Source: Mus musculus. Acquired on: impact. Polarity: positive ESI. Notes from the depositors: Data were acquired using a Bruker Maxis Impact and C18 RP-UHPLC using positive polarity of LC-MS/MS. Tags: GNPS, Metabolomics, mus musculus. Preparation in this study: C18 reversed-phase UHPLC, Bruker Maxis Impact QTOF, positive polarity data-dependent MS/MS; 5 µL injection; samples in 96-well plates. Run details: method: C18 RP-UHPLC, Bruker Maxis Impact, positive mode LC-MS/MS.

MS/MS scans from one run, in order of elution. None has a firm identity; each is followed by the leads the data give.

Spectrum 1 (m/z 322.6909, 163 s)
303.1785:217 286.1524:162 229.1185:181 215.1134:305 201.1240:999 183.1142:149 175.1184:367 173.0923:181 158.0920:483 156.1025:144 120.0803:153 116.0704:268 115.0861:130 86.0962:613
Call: Small ions: 116.0704 C5H10NO2+, 115.0861 C5H11N2O+, 86.0962 C5H12N+. No formula scored well. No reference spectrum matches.

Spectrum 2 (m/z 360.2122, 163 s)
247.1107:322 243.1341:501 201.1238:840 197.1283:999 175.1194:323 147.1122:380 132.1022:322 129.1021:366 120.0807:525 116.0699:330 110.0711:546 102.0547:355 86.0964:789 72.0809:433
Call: [M+H]+ of C16H29N3O6; a weak lead is Glu-Leu-Val, CC(C)CC(NC(=O)C(N)CCC(=O)O)C(=O)NC(C(=O)O)C(C)C or something close to it.
Possible structures for C16H29N3O6 [M+H]+ (probability): Val-Glu-Leu, CC(C)CC(NC(=O)C(CCC(=O)O)NC(=O)C(N)C(C)C)C(=O)O 11% | Glu-Leu-Val, CC(C)CC(NC(=O)C(N)CCC(=O)O)C(=O)NC(C(=O)O)C(C)C 6% | Val-Glu-Ile, CCC(C)C(NC(=O)C(CCC(=O)O)NC(=O)C(N)C(C)C)C(=O)O 6% | Glu-Val-Leu, CC(C)CC(NC(=O)C(NC(=O)C(N)CCC(=O)O)C(C)C)C(=O)O 4% | Glu-Ile-Val, CCC(C)C(NC(=O)C(N)CCC(=O)O)C(=O)NC(C(=O)O)C(C)C 3% | none of these 70%
Fragment ions: 72.0809 = C4H10N+ | 86.0964 = C5H12N+ | 102.0547 = C4H8NO2+ | 110.0711 = C5H8N3+ | 116.0699 = C5H10NO2+ | 132.1022 = C6H14NO2+ | 147.1122 = C6H15N2O2+ | 197.1283 = C10H17N2O2+ | 201.1238 = C9H17N2O3+ | 243.1341 = C11H19N2O4+

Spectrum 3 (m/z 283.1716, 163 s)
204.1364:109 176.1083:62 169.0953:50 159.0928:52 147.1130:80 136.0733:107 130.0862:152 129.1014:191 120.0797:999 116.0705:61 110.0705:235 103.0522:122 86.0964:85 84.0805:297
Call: No formula scored well. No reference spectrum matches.

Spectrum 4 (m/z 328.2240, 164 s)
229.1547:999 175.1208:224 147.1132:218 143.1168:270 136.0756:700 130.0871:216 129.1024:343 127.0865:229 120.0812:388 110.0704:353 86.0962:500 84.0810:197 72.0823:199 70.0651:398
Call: Ion C16H30N3O4+, likely [M+H]+ of C16H29N3O4; structure open.
Possible structures for C16H29N3O4 [M+H]+ (probability): Diprotin B, CC(C)CC(NC(=O)C1CCCN1C(=O)C(N)C(C)C)C(=O)O 15% | CCC(C)C(NC(=O)C1CCCN1C(=O)C(N)C(C)C)C(=O)O 11% | none of these 74%
Fragment ions: 70.0651 = C4H8N+ | 84.0810 = C5H10N+ | 86.0962 = C5H12N+ | 110.0704 = C5H8N3+ | 127.0865 = C6H11N2O+ | 136.0756 = C8H10NO+ | 143.1168 = C7H15N2O+ | 147.1132 = C6H15N2O2+ | 229.1547 = C11H21N2O3+

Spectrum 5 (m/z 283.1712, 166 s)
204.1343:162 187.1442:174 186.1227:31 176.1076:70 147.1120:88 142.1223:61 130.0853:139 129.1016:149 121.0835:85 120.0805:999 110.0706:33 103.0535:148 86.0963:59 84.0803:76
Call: No formula scored well. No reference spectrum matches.

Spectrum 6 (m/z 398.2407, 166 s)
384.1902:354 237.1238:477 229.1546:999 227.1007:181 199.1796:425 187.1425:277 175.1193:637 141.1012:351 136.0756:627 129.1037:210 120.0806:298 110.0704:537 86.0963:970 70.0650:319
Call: Small ions: 136.0756 C8H10NO+, 86.0963 C5H12N+, 70.0650 C4H8N+. No formula scored well. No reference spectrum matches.

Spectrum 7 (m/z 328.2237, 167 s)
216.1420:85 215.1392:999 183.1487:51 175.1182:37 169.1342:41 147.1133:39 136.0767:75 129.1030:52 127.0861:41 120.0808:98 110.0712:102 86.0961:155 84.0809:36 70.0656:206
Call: [M+H]+ of C16H29N3O4; a weak lead is Ile-Pro-Val, CCC(C)C(N)C(=O)N1CCCC1C(=O)NC(C(=O)O)C(C)C or something close to it.
Possible structures for C16H29N3O4 [M+H]+ (probability): Leu-Pro-Val, CC(C)CC(N)C(=O)N1CCCC1C(=O)NC(C(=O)O)C(C)C 27% | Ile-Pro-Val, CCC(C)C(N)C(=O)N1CCCC1C(=O)NC(C(=O)O)C(C)C 23% | none of these 50%
Fragment ions: 70.0656 = C4H8N+ | 86.0961 = C5H12N+ | 110.0712 = C5H8N3+ | 127.0861 = C6H11N2O+ | 169.1342 = C9H17N2O+ | 183.1487 = C10H19N2O+ | 215.1392 = C10H19N2O3+

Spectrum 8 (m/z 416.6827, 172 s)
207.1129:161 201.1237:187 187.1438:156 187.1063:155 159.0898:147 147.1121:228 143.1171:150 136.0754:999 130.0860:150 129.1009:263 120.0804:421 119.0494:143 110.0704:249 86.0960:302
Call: Small ions: 147.1121 C6H15N2O2+, 136.0754 C8H10NO+, 130.0860 C6H12NO2+, 110.0704 C5H8N3+, 86.0960 C5H12N+. No formula scored well. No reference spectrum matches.

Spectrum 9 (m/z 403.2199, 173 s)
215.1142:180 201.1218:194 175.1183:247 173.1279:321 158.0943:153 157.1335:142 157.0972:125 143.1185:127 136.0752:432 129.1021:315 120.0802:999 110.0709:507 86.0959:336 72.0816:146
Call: Small ions: 157.1335 C8H17N2O+, 157.0972 C7H13N2O2+, 110.0709 C5H8N3+, 86.0959 C5H12N+. No formula scored well. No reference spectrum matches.

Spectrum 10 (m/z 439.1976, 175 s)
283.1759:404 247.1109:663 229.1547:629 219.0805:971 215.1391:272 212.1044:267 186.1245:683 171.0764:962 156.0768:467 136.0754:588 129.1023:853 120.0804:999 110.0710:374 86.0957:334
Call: Ion formula probably C23H27N4O5+. This spectrum alone may not be enough to confirm it.
Possible structures for C23H26N4O5 [M+H]+ (probability): CC(N)C(=O)NC(Cc1ccc(O)cc1)C(=O)NC(Cc1c[nH]c2ccccc12)C(=O)O 24% | none of these 76%
Fragment ions: 86.0957 = C5H12N+ | 110.0710 = C5H8N3+ | 136.0754 = C8H10NO+ | 156.0768 = C6H10N3O2+ | 171.0764 = C7H11N2O3+ | 215.1391 = C10H19N2O3+ | 219.0805 = C16H11O+ | 229.1547 = C11H21N2O3+ | 247.1109 = C18H15O+

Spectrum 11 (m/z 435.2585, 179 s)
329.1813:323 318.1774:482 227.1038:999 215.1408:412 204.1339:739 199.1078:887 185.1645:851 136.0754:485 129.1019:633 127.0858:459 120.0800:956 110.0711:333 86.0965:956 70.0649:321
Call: Small ions: 136.0754 C8H10NO+, 110.0711 C5H8N3+, 86.0965 C5H12N+, 70.0649 C4H8N+. No formula scored well. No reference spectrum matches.

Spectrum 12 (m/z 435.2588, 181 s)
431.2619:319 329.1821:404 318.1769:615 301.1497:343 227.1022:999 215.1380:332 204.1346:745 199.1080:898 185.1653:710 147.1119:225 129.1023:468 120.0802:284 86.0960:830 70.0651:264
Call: Small ions: 147.1119 C6H15N2O2+, 86.0960 C5H12N+, 70.0651 C4H8N+. No formula scored well. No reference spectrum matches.

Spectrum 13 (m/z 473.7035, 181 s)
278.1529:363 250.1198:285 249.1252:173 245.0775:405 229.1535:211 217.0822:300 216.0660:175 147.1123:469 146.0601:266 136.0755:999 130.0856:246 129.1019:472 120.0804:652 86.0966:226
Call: Small ions: 147.1123 C6H15N2O2+, 136.0755 C8H10NO+, 86.0966 C5H12N+. No formula scored well. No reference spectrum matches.

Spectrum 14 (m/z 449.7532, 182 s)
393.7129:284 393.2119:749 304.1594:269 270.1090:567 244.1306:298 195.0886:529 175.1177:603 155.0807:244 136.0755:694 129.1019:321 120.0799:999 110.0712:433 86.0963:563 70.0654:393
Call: Small ions: 136.0755 C8H10NO+, 110.0712 C5H8N3+, 86.0963 C5H12N+, 70.0654 C4H8N+. No formula scored well. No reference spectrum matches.

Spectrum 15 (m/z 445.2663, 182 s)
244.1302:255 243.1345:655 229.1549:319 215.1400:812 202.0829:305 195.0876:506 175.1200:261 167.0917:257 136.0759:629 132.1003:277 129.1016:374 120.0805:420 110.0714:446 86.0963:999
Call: Ion C20H37N4O7+, likely [M+H]+ of C20H36N4O7; structure open.
Fragment ions: 86.0963 = C5H12N+ | 110.0714 = C5H8N3+ | 136.0759 = C8H10NO+ | 195.0876 = C8H11N4O2+ | 229.1549 = C11H21N2O3+ | 243.1345 = C11H19N2O4+

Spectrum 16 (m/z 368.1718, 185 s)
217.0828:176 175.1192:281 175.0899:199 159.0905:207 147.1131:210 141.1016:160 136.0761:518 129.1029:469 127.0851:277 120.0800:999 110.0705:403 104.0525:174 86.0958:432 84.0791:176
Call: Small ions: 147.1131 C6H15N2O2+, 136.0761 C8H10NO+, 110.0705 C5H8N3+, 86.0958 C5H12N+. No formula scored well. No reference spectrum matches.

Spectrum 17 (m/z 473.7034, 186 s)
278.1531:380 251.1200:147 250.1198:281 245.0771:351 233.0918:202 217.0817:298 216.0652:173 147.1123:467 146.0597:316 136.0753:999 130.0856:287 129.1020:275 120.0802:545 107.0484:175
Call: Small ions: 147.1123 C6H15N2O2+. No formula scored well. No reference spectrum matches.

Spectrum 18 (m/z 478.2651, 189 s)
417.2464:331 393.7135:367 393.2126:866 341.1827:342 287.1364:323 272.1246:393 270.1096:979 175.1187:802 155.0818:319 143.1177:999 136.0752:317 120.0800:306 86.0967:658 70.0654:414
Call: Ion C21H37N5NaO6+, likely [M+Na]+ of C21H37N5O6; structure open. This ion alone may not settle the call.
Fragment ions: 70.0654 = C4H8N+ | 86.0967 = C5H12N+ | 136.0752 = C8H10NO+ | 143.1177 = C7H15N2O+ | 155.0818 = C7H11N2O2+ | 175.1187 = C6H15N4O2+ | 270.1096 = C14H17NNaO3+ | 287.1364 = C14H20N2NaO3+ | 393.2126 = C19H29N4O5+ | 417.2464 = C20H34N4NaO4+

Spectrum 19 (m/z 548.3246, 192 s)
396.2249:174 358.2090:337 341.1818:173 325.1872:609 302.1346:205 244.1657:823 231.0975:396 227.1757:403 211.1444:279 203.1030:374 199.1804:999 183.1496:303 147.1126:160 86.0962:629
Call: Ion formula probably C27H50NO8S+. This spectrum alone may not be enough to confirm it. Much of the strong signal is not assigned to this ion.

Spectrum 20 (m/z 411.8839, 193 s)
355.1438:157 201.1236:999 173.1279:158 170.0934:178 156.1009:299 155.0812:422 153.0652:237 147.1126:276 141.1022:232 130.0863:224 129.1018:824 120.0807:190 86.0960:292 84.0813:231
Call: Small ions: 155.0812 C7H11N2O2+, 147.1126 C6H15N2O2+, 141.1022 C7H13N2O+, 130.0863 C6H12NO2+, 86.0960 C5H12N+, 84.0813 C5H10N+. No formula scored well. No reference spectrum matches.

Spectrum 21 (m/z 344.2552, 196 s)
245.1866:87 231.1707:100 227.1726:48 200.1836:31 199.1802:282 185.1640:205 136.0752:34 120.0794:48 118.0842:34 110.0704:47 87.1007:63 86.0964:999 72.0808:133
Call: [M+H]+ of C17H33N3O4; a weak lead is Val-Leu-Ile, CCC(C)C(NC(=O)C(CC(C)C)NC(=O)C(N)C(C)C)C(=O)O or something close to it. Likely class: Polypeptides.
Possible structures for C17H33N3O4 [M+H]+ (probability): Val-Ile-Ile, CCC(C)C(NC(=O)C(NC(=O)C(N)C(C)C)C(C)CC)C(=O)O 6% | Val-Ile-Leu, CCC(C)C(NC(=O)C(N)C(C)C)C(=O)NC(CC(C)C)C(=O)O 4% | Val-Leu-Ile, CCC(C)C(NC(=O)C(CC(C)C)NC(=O)C(N)C(C)C)C(=O)O 3% | none of these 87%
Fragment ions: 72.0808 = C4H10N+ | 86.0964 = C5H12N+ | 110.0704 = C5H8N3+ | 185.1640 = C10H21N2O+ | 199.1802 = C11H23N2O+ | 231.1707 = C11H23N2O3+ | 245.1866 = C12H25N2O3+

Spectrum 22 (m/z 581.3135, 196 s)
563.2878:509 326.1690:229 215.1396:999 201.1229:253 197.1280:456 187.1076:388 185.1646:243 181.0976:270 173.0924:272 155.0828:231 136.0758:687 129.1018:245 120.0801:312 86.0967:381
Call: Small ions: 136.0758 C8H10NO+, 86.0967 C5H12N+. No formula scored well. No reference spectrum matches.

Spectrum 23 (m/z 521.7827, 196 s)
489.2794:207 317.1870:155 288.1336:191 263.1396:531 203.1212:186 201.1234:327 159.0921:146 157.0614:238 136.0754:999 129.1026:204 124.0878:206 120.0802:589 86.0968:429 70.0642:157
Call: Small ions: 159.0921 C10H11N2+, 136.0754 C8H10NO+, 86.0968 C5H12N+. No formula scored well. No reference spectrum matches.

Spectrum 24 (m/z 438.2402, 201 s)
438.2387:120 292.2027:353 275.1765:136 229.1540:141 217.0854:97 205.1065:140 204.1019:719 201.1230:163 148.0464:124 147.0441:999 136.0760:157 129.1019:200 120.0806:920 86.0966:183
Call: Tentatively Dicoumaroyl Spermidine, O=C(C=Cc1ccc(O)cc1)NCCCCNCCCNC(=O)C=Cc1ccc(O)cc1 (C25H31N3O4, [M+H]+).
Possible structures for C25H31N3O4 [M+H]+ (probability): Dicoumaroyl Spermidine, O=C(C=Cc1ccc(O)cc1)NCCCCNCCCNC(=O)C=Cc1ccc(O)cc1 58% | O=C1CC(c2ccc(O)cc2)NCCCN(C(=O)C=Cc2ccc(O)cc2)CCCCN1 14% | none of these 28%
Fragment ions: 86.0966 = C5H12N+ | 136.0760 = C8H10NO+ | 147.0441 = C9H7O2+ | 201.1230 = C9H17N2O3+ | 204.1019 = C12H14NO2+ | 217.0854 = C13H13O3+ | 229.1540 = C11H21N2O3+ | 438.2387 = C25H32N3O4+ (precursor)

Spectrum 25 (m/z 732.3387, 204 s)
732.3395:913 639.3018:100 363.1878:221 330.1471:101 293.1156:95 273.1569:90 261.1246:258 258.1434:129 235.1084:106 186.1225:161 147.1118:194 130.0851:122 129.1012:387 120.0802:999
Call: No formula scored well. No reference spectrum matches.

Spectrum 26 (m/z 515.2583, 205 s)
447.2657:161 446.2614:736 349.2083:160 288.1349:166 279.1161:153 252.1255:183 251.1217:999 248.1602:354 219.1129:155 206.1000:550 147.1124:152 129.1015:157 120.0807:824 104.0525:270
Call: Small ions: 147.1124 C6H15N2O2+. No formula scored well. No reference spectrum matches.

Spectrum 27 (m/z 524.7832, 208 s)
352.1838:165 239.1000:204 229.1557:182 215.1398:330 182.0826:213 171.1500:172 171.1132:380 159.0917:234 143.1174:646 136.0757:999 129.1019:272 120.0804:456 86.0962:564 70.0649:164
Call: Small ions: 159.0917 C10H11N2+, 136.0757 C8H10NO+, 86.0962 C5H12N+, 70.0649 C4H8N+. No formula scored well. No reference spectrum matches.

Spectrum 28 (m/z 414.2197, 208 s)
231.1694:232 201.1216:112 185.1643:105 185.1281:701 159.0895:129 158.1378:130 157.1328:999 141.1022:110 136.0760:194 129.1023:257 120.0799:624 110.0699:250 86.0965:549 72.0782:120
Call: Small ions: 141.1022 C7H13N2O+, 136.0760 C8H10NO+, 86.0965 C5H12N+. No formula scored well. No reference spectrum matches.

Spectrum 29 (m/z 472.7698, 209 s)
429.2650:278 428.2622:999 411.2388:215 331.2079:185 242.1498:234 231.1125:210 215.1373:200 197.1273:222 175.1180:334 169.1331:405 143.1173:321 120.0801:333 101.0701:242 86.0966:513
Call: Small ions: 86.0966 C5H12N+. No formula scored well. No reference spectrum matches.
